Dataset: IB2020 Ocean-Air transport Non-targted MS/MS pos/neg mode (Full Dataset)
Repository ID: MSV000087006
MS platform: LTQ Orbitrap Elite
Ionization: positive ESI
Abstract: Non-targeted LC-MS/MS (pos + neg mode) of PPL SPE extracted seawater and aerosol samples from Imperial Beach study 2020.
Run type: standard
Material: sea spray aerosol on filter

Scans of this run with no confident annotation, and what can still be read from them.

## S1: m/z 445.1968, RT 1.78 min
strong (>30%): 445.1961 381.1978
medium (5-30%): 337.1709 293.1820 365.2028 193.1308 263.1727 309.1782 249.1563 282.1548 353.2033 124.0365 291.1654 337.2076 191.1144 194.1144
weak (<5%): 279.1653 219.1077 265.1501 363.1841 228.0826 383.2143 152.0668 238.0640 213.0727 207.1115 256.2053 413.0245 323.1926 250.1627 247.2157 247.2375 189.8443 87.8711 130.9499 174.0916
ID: Tentatively Lincomycin sulfoxide, CCCC1CC(C(=O)NC(C(C)O)C2OC([S+](C)[O-])C(O)C(O)C2O)N(C)C1 or a related isomer (C18H34N2O7S, [M+Na]+). Likely class: Carboxylic acids and derivatives. Confidence 0.51.
Fragment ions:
  445.1961 C18H34N2NaO7S+ precursor
  383.2143 C17H32N2NaO6+ (CH2OS lost)
  381.1978 C17H30N2NaO6+ (CH4OS lost)
  365.2028 C17H30N2NaO5+ (CH4O2S lost)
  363.1841 C17H31O6S+ (CH3N2NaO lost)
  337.2076 C16H30N2NaO4+
  337.1709 C15H26N2NaO5+
  293.1820 C14H26N2NaO3+
  291.1654 C14H24N2NaO3+
  282.1548 C11H24NO7+
  279.1653 C13H24N2NaO3+
  265.1501 C12H22N2NaO3+
  249.1563 C12H22N2NaO2+
  194.1144 C9H17NNaO2+
  193.1308 C9H18N2NaO+
  191.1144 C9H16N2NaO+
  152.0668 C6H11NNaO2+
  124.0365 C4H7NNaO2+
Structure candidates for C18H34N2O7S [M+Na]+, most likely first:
  Lincomycin sulfoxide, CCCC1CC(C(=O)NC(C(C)O)C2OC([S+](C)[O-])C(O)C(O)C2O)N(C)C1 (46%)
  something else (54%)

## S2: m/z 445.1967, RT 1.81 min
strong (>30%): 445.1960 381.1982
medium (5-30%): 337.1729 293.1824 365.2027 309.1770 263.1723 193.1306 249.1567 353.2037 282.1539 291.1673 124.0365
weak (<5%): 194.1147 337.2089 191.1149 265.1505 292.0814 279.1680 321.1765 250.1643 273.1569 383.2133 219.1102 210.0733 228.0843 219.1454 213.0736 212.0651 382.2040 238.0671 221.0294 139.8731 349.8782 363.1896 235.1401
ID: Tentatively Lincomycin sulfoxide, CCCC1CC(C(=O)NC(C(C)O)C2OC([S+](C)[O-])C(O)C(O)C2O)N(C)C1 or a related isomer (C18H34N2O7S, [M+Na]+). Likely class: Carboxylic acids and derivatives. Confidence 0.51.
Fragment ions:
  445.1960 C18H34N2NaO7S+ precursor
  383.2133 C17H32N2NaO6+ (CH2OS lost)
  381.1982 C17H30N2NaO6+ (CH4OS lost)
  365.2027 C17H30N2NaO5+ (CH4O2S lost)
  321.1765 C15H26N2NaO4+
  309.1770 C14H26N2NaO4+
  293.1824 C14H26N2NaO3+
  292.0814 C9H19NNaO6S+
  282.1539 C11H24NO7+
  265.1505 C12H22N2NaO3+
  263.1723 C13H24N2NaO2+
  250.1643 C11H24NO5+
  249.1567 C12H22N2NaO2+
  219.1102 C10H16N2NaO2+
  210.0733 C8H13NNaO4+
  194.1147 C9H17NNaO2+
  193.1306 C9H18N2NaO+
  191.1149 C9H16N2NaO+
  124.0365 C4H7NNaO2+
Structure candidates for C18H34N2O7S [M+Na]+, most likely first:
  Lincomycin sulfoxide, CCCC1CC(C(=O)NC(C(C)O)C2OC([S+](C)[O-])C(O)C(O)C2O)N(C)C1 (46%)
  something else (54%)

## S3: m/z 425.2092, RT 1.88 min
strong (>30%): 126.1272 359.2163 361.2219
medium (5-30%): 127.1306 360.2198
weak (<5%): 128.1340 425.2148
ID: Low-mass fragments fit 126.1272 C8H16N+. Ranked ion formulas (unconfirmed): C21H33N2O5S+, score 0.10. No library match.

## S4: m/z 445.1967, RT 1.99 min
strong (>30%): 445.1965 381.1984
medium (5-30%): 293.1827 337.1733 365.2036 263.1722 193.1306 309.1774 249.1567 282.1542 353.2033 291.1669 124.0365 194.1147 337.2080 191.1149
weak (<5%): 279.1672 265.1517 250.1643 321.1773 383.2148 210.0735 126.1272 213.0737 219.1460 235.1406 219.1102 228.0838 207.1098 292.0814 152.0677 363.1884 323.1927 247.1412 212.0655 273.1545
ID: Tentatively Lincomycin sulfoxide, CCCC1CC(C(=O)NC(C(C)O)C2OC([S+](C)[O-])C(O)C(O)C2O)N(C)C1 or a related isomer (C18H34N2O7S, [M+Na]+). Likely class: Carboxylic acids and derivatives. Confidence 0.51.
Fragment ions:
  445.1965 C18H34N2NaO7S+ precursor
  383.2148 C17H32N2NaO6+ (CH2OS lost)
  381.1984 C17H30N2NaO6+ (CH4OS lost)
  365.2036 C17H30N2NaO5+ (CH4O2S lost)
  337.2080 C16H30N2NaO4+
  321.1773 C15H26N2NaO4+
  309.1774 C14H26N2NaO4+
  293.1827 C14H26N2NaO3+
  291.1669 C14H24N2NaO3+
  282.1542 C11H24NO7+
  279.1672 C13H24N2NaO3+
  265.1517 C12H22N2NaO3+
  263.1722 C13H24N2NaO2+
  250.1643 C11H24NO5+
  249.1567 C12H22N2NaO2+
  235.1406 C11H20N2NaO2+
  219.1460 C11H20N2NaO+
  219.1102 C10H16N2NaO2+
  210.0735 C8H13NNaO4+
  194.1147 C9H17NNaO2+
  193.1306 C9H18N2NaO+
  191.1149 C9H16N2NaO+
  126.1272 C8H16N+
  124.0365 C4H7NNaO2+
Structure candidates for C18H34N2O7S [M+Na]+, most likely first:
  Lincomycin sulfoxide, CCCC1CC(C(=O)NC(C(C)O)C2OC([S+](C)[O-])C(O)C(O)C2O)N(C)C1 (46%)
  something else (54%)

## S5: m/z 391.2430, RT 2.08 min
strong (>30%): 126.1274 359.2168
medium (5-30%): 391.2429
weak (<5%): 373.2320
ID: C18H35N2O7+; most likely C18H34N2O7 as [M+H]+. No structure assigned. Likely class: Carboxylic acids and derivatives. Confidence 0.82.
Fragment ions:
  391.2429 C18H35N2O7+ precursor
  359.2168 C17H31N2O6+ (CH4O lost)
  126.1274 C8H16N+
Structure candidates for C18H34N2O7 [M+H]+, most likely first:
  CCCC1CC(C(=O)NC(C(C)O)C2OC(OC)C(O)C(O)C2O)N(C)C1 (in silico) (20%)
  something else (80%)

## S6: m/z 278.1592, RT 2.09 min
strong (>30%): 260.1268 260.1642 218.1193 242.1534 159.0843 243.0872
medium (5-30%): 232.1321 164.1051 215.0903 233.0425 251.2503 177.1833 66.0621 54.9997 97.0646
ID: Tentative composition C12H24NO6+. Another ion of the same compound would help confirm this.

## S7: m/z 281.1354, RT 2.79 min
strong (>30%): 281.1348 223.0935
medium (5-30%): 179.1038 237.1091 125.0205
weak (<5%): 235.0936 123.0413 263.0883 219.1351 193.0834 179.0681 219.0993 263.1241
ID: C13H22NaO5+; most likely C13H22O5 as [M+Na]+. No structure assigned. Confidence 0.85.
Fragment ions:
  281.1348 C13H22NaO5+ precursor
  237.1091 C11H18NaO4+ (C2H4O lost)
  235.0936 C11H16NaO4+ (C2H6O lost)
  223.0935 C10H16NaO4+ (C3H6O lost)
  219.1351 C12H20NaO2+ (CH2O3 lost)
  193.0834 C9H14NaO3+ (C4H8O2 lost)
  179.1038 C9H16NaO2+
  125.0205 C4H6NaO3+

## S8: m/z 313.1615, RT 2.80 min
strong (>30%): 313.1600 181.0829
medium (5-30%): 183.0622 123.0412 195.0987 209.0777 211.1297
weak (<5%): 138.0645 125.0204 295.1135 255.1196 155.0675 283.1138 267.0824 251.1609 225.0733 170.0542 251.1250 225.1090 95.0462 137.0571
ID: C14H26NaO6+; most likely C14H26O6 as [M+Na]+. No structure assigned. Confidence 0.87.
Fragment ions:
  313.1600 C14H26NaO6+ precursor
  255.1196 C11H20NaO5+ (C3H6O lost)
  211.1297 C10H20NaO3+
  209.0777 C9H14NaO4+
  195.0987 C9H16NaO3+
  183.0622 C7H12NaO4+
  181.0829 C8H14NaO3+
  125.0204 C4H6NaO3+

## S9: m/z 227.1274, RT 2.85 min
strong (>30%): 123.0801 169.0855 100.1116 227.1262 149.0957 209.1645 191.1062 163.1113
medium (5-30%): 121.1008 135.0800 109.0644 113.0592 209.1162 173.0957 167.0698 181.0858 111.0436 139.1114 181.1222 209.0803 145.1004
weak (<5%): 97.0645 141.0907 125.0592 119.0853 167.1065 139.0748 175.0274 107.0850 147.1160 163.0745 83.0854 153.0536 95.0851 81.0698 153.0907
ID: C12H19O4+; most likely C12H18O4 as [M+H]+. No structure assigned. Confidence 0.83.
Fragment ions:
  227.1262 C12H19O4+ precursor
  209.1162 C12H17O3+ (H2O lost)
  191.1062 C12H15O2+ (2 H2O lost)
  181.1222 C11H17O2+ (CH2O2 lost)
  181.0858 C10H13O3+ (C2H6O lost)
  173.0957 C12H13O+ (3 H2O lost)
  169.0855 C9H13O3+ (C3H6O lost)
  167.0698 C9H11O3+ (C3H8O lost)
  163.1113 C11H15O+ (CH2O2 + H2O lost)
  149.0957 C10H13O+ (C2H6O3 lost)
  145.1004 C11H13+ (CH6O4 lost)
  141.0907 C8H13O2+ (C4H6O2 lost)
  139.1114 C9H15O+ (C3H4O3 lost)
  135.0800 C9H11O+ (C3H8O3 lost)
  125.0592 C7H9O2+
  121.1008 C9H13+
  113.0592 C6H9O2+
  111.0436 C6H7O2+
  109.0644 C7H9O+
  97.0645 C6H9O+

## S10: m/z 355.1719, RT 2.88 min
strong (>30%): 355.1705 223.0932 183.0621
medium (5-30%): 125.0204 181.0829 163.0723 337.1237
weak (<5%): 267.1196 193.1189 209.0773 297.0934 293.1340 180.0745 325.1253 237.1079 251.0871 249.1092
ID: C16H28NaO7+; most likely C16H28O7 as [M+Na]+. No structure assigned. Confidence 0.81.
Fragment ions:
  355.1705 C16H28NaO7+ precursor
  267.1196 C12H20NaO5+ (C4H8O2 lost)
  223.0932 C10H16NaO4+
  183.0621 C7H12NaO4+
  181.0829 C8H14NaO3+
  163.0723 C8H12NaO2+
  125.0204 C4H6NaO3+

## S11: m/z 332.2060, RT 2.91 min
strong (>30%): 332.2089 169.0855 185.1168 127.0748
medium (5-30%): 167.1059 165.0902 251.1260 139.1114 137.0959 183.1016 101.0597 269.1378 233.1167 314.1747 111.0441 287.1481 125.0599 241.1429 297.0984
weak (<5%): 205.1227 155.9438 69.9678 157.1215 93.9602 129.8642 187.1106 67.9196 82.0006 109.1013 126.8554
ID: Neutral losses: C2H7N to 287.1481, C3H9NO2 to 241.1429. Ranked ion formulas (unconfirmed): C16H30NO6+, score 0.62. Under C16H30NO6+: fragments: 287.1481 C14H23O6+, 269.1378 C14H21O5+, 251.1260 C14H19O4+, 241.1429 C13H21O4+, 233.1167 C14H17O3+, 205.1227 C13H17O2+, 187.1106 C13H15O+, 185.1168 C10H17O3+, 183.1016 C10H15O3+, 169.0855 C9H13O3+, 167.1059 C10H15O2+, 165.0902 C10H13O2+, 157.1215 C9H17O2+, 139.1114 C9H15O+, 137.0959 C9H13O+, 127.0748 C7H11O2+, 125.0599 C7H9O2+, 111.0441 C6H7O2+, 109.1013 C8H13+, 101.0597 C5H9O2+. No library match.

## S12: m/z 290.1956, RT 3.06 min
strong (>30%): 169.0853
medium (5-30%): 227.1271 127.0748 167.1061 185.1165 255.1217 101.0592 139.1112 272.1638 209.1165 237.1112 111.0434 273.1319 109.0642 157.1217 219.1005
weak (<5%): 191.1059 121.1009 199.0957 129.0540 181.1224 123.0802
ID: Tentative composition C14H28NO5+. Some main peaks are unassigned, so the spectrum may be mixed.

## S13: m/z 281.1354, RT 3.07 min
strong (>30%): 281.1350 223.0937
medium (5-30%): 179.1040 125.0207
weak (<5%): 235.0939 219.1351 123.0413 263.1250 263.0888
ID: C13H22NaO5+; most likely C13H22O5 as [M+Na]+. No structure assigned. Confidence 0.85.
Fragment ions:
  281.1350 C13H22NaO5+ precursor
  235.0939 C11H16NaO4+ (C2H6O lost)
  223.0937 C10H16NaO4+ (C3H6O lost)
  179.1040 C9H16NaO2+
  125.0207 C4H6NaO3+

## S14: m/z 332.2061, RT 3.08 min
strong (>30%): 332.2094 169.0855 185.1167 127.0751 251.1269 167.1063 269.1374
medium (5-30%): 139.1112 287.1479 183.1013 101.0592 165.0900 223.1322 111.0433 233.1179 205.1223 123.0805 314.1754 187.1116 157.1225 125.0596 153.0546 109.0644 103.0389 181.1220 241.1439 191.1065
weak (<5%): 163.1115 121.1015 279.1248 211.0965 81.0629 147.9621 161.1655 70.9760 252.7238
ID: Neutral losses: C2H7N to 287.1479. Ranked ion formulas (unconfirmed): C16H30NO6+, score 0.74. Under C16H30NO6+: peaks explained: 287.1479 C14H23O6+, 269.1374 C14H21O5+, 251.1269 C14H19O4+, 241.1439 C13H21O4+, 233.1179 C14H17O3+, 223.1322 C13H19O3+, 205.1223 C13H17O2+, 187.1116 C13H15O+, 185.1167 C10H17O3+, 183.1013 C10H15O3+, 181.1220 C11H17O2+, 169.0855 C9H13O3+, 167.1063 C10H15O2+, 165.0900 C10H13O2+, 163.1115 C11H15O+, 157.1225 C9H17O2+, 153.0546 C8H9O3+, 139.1112 C9H15O+, 127.0751 C7H11O2+, 125.0596 C7H9O2+, 121.1015 C9H13+, 111.0433 C6H7O2+, 109.0644 C7H9O+, 103.0389 C4H7O3+, 101.0592 C5H9O2+. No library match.

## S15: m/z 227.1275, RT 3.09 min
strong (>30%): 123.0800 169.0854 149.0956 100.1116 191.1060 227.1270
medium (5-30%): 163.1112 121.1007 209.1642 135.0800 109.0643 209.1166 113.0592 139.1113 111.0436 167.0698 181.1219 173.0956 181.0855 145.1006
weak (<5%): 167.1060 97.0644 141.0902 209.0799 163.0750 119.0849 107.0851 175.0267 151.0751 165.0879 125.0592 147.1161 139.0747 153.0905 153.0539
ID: C12H19O4+; most likely C12H18O4 as [M+H]+. No structure assigned. Confidence 0.84.
Fragment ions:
  227.1270 C12H19O4+ precursor
  209.1166 C12H17O3+ (H2O lost)
  191.1060 C12H15O2+ (2 H2O lost)
  181.1219 C11H17O2+ (CH2O2 lost)
  181.0855 C10H13O3+ (C2H6O lost)
  173.0956 C12H13O+ (3 H2O lost)
  169.0854 C9H13O3+ (C3H6O lost)
  167.1060 C10H15O2+ (C2H4O2 lost)
  167.0698 C9H11O3+ (C3H8O lost)
  163.1112 C11H15O+ (CH2O2 + H2O lost)
  149.0956 C10H13O+ (C2H6O3 lost)
  145.1006 C11H13+ (CH6O4 lost)
  141.0902 C8H13O2+ (C4H6O2 lost)
  139.1113 C9H15O+ (C3H4O3 lost)
  135.0800 C9H11O+ (C3H8O3 lost)
  121.1007 C9H13+
  113.0592 C6H9O2+
  111.0436 C6H7O2+
  109.0643 C7H9O+
  97.0644 C6H9O+

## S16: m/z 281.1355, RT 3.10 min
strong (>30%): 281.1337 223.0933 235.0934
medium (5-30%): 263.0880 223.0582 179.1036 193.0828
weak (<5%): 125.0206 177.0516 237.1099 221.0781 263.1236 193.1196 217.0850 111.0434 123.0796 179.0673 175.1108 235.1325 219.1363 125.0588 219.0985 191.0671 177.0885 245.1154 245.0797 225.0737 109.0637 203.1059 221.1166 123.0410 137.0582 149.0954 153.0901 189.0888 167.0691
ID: Tentative composition C13H22NaO5+. Confidence 0.62.
Fragment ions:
  281.1337 C13H22NaO5+ precursor
  263.1236 C13H20NaO4+ (H2O lost)
  235.0934 C11H16NaO4+ (C2H6O lost)
  223.0933 C10H16NaO4+ (C3H6O lost)
  223.0582 C9H12NaO5+ (C4H10 lost)
  221.0781 C10H14NaO4+ (C3H8O lost)
  219.1363 C12H20NaO2+ (CH2O3 lost)
  219.0985 C11H16NaO3+ (C2H6O2 lost)
  193.1196 C10H18NaO2+ (C3H4O3 lost)
  193.0828 C9H14NaO3+ (C4H8O2 lost)
  191.0671 C9H12NaO3+ (C4H10O2 lost)
  179.1036 C9H16NaO2+
  179.0673 C8H12NaO3+
  177.0516 C8H10NaO3+
  175.1108 C12H15O+
  125.0588 C7H9O2+
  125.0206 C4H6NaO3+
  111.0434 C6H7O2+
